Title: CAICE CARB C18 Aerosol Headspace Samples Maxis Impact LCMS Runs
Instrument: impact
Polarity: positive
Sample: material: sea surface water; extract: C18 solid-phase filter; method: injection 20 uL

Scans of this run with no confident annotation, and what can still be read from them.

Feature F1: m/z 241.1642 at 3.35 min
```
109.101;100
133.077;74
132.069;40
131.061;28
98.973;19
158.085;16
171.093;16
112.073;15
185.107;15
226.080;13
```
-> Formula candidates: C11H21N4O2+ 0.19.

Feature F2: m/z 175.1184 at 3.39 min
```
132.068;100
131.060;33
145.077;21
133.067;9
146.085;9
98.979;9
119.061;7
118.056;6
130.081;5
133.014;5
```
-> Tentative composition C9H16N2Na+. Another ion of the same compound would help confirm this. Much of the strong signal is not assigned to this ion.

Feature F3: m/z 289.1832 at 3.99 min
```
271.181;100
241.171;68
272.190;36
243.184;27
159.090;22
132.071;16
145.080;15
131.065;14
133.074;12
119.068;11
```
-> No annotation.

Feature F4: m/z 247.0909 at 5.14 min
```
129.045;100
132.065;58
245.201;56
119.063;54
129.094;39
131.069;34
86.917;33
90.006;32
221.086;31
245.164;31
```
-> Small ions: 132.065 C5H10NO3+.

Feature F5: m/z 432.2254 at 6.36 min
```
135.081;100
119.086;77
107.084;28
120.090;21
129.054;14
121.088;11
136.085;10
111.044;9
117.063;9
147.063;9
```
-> Formula candidates: C26H30N3O3+ 0.31.

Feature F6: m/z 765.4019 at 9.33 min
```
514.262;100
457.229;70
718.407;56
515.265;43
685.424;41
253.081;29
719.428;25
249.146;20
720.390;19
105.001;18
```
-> Mass differences fit CH3NO to 720.390.

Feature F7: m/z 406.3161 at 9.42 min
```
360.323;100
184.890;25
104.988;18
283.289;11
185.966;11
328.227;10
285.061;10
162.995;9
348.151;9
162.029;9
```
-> Formula candidates: C21H44NO6+ 0.08.

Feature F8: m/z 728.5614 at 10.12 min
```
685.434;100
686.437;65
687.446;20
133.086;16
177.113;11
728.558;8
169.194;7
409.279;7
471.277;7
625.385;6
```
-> Small ions: 169.194 C12H25+.

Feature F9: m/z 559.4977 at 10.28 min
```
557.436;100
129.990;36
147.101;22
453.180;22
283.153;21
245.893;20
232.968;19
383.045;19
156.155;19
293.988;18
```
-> Unknown.

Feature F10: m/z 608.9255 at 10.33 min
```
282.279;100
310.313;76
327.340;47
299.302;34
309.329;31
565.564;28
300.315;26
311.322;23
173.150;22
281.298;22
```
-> Unknown.
